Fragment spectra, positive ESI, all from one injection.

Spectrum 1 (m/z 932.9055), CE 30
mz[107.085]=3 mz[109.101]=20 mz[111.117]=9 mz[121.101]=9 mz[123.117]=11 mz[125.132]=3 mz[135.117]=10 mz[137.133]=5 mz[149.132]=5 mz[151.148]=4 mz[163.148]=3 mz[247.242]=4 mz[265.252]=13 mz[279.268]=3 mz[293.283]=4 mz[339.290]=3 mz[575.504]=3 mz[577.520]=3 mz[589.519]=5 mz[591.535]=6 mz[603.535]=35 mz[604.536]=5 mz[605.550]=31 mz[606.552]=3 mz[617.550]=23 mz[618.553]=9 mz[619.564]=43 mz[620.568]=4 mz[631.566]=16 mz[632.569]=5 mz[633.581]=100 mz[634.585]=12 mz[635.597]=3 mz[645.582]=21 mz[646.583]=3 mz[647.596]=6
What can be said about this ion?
Fragments with one fitting formula: 149.132 C11H17+, 137.133 C10H17+, 135.117 C10H15+, 123.117 C9H15+, 121.101 C9H13+, 111.117 C8H15+, 109.101 C8H13+. No formula scored well. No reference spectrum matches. The spectrum may be mixed. tR 21.5 min.

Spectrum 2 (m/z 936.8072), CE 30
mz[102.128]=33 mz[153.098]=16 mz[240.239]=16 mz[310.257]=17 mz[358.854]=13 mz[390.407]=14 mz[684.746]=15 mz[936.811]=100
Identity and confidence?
Ion formula probably C59H108NaO6+. What was isolated is the M+1 isotope of that ion. The spectrum may be mixed. tR 21.4 min.

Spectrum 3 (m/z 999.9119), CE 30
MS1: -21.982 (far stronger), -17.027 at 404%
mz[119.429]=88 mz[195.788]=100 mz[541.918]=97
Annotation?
Ion formula probably C64H120NO6+. What was isolated is the M+1 isotope of that ion. tR 21.4 min.

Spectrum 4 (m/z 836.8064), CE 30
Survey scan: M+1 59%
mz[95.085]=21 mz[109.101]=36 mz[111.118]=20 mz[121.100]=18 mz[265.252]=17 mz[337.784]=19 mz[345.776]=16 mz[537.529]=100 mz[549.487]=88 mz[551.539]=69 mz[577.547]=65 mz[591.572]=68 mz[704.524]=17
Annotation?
Composition C53H106NO5+; not identified further. tR 21.5 min.

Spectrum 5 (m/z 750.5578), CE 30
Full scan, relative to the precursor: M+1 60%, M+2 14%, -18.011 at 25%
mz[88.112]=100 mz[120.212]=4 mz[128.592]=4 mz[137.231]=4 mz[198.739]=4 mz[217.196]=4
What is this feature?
Ion formula probably C36H80NO14+. Another ion of the same compound would help confirm this. tR 21.5 min.
Peak formulas, by exact mass: 88.112: C5H14N+

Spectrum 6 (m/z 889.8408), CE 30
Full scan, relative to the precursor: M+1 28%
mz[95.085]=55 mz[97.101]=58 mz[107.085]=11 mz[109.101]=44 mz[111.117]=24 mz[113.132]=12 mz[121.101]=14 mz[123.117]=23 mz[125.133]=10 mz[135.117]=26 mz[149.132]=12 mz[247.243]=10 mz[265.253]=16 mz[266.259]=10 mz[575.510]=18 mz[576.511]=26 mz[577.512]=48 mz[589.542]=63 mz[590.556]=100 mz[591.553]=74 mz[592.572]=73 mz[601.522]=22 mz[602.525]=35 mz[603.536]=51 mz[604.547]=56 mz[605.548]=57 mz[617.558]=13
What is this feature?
Composition C57H110NO5+; not identified further. Class: Glycerolipids. What was isolated is the M+1 isotope of that ion. tR 21.4 min.

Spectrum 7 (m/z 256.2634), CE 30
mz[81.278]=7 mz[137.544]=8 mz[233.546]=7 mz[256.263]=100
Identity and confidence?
Ion formula probably C16H34NO+. Possibly formed in the source. tR 21.5 min.

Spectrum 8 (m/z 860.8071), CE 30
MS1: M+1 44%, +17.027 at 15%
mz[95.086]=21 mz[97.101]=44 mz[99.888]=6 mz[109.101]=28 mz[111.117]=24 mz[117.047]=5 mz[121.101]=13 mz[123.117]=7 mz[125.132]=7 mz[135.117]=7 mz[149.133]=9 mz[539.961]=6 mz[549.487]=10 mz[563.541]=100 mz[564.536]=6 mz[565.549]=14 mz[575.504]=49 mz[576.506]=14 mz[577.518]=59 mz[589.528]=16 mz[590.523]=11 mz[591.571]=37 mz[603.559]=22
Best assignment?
Composition C55H106NO5+; not identified further. Class: Glycerolipids. tR 21.4 min.
Peak formulas, by exact mass: 95.086: C7H11+ | 97.101: C7H13+ | 109.101: C8H13+ | 111.117: C8H15+ | 121.101: C9H13+ | 123.117: C9H15+ | 125.132: C9H17+ | 135.117: C10H15+ | 149.133: C11H17+ | 549.487: C35H65O4+ | 575.504: C37H67O4+ | 577.518: C37H69O4+ | 591.571: C39H75O3+ | 603.559: C39H73NO3+•

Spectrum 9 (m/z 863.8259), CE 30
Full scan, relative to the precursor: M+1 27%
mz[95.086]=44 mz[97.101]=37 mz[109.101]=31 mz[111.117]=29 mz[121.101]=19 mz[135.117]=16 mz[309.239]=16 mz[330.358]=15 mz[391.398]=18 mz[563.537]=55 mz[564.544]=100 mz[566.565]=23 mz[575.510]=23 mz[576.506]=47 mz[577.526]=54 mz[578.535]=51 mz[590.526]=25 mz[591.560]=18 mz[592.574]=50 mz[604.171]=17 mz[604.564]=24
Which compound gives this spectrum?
Ion formula probably C55H108NO5+. What was isolated is the M+1 isotope of that ion. tR 21.4 min.

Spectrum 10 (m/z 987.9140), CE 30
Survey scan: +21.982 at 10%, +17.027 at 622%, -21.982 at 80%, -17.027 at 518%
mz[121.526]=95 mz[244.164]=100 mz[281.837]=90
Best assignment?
Ion formula probably C63H120NO6+. What was isolated is the M+1 isotope of that ion. tR 21.4 min.

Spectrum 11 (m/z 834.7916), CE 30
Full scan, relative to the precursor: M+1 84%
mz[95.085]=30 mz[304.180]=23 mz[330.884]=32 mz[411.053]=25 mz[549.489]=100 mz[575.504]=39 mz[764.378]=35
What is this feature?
Ion formula probably C53H104NO5+. tR 21.5 min.

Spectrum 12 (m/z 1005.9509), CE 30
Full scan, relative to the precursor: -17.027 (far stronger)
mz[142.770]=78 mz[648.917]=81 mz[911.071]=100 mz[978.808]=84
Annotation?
Ion formula probably C63H125N2O6+. Another ion of the same compound would help confirm this. Much of the strong signal is not assigned to this ion. tR 21.4 min.

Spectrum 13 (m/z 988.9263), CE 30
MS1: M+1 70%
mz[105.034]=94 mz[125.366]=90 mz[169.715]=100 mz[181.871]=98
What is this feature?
Ion formula probably C63H122NO6+. A better scan would help confirm this. Much of the strong signal is not assigned to this ion. tR 21.4 min.

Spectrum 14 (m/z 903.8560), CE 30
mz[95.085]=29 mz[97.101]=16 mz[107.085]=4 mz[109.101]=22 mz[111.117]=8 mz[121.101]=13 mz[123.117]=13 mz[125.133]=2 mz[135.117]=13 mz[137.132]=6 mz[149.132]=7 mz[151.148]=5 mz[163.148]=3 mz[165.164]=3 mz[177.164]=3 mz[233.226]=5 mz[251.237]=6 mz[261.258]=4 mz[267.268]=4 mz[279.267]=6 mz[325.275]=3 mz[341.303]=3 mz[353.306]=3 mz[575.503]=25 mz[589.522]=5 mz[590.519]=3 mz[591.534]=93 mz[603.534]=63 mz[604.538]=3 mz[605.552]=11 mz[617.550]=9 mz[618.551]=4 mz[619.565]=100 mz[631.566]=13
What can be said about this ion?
Ion formula probably C58H112NO5+. The spectrum may be mixed. tR 21.4 min.

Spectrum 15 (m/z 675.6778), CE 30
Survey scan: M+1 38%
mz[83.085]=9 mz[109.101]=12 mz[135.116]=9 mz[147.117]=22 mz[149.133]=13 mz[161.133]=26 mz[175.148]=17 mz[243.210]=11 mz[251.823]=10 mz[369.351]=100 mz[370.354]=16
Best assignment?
Fragments with one fitting formula: 135.116 C10H15+, 109.101 C8H13+, 83.085 C6H11+. Tentative formulas, best first: C44H87N2O2+ (65% of fragment height). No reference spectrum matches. tR 21.5 min.

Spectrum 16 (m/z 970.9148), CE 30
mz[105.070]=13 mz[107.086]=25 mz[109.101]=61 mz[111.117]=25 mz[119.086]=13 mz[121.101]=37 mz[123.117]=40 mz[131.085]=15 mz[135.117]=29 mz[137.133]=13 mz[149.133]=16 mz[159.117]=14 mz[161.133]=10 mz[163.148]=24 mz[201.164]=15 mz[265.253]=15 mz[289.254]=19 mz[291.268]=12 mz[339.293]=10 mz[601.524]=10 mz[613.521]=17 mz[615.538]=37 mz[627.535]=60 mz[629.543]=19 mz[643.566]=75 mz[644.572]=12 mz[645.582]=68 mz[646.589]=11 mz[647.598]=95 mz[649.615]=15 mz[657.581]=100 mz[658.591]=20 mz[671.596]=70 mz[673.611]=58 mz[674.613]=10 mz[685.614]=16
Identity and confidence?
Ion formula probably C63H120NO5+. Another ion of the same compound would help confirm this. The spectrum may be mixed. tR 21.4 min.
Peak formulas, by exact mass: 105.070: C8H9+ | 107.086: C8H11+ | 109.101: C8H13+ | 111.117: C8H15+ | 119.086: C9H11+ | 121.101: C9H13+ | 123.117: C9H15+ | 131.085: C10H11+ | 135.117: C10H15+ | 137.133: C10H17+ | 149.133: C11H17+ | 159.117: C12H15+ | 161.133: C12H17+ | 163.148: C12H19+ | 201.164: C15H21+ | 291.268: C20H35O+ | 643.566: C42H75O4+ | 645.582: C42H77O4+ | 646.589: C42H78O4+• | 647.598: C42H79O4+ | 657.581: C43H77O4+ | 671.596: C44H79O4+ | 673.611: C44H81O4+

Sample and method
Sample origin: Caenorhabditis elegans
Mass spectrometer: Thermo Orbitrap ID-X Tribrid
Sample metadata: method: positive mode lipidomics, C18; medium: NGM plates with OP50, 51 mM NaCl; genotype: wild type; material: whole worms (day 1 adults); time: day 1 adult; chromatography: Reversed phase; Thermo Accucore Vanquish C18+ UHPLC (100 x 2.1mm, 1.5um)
Title: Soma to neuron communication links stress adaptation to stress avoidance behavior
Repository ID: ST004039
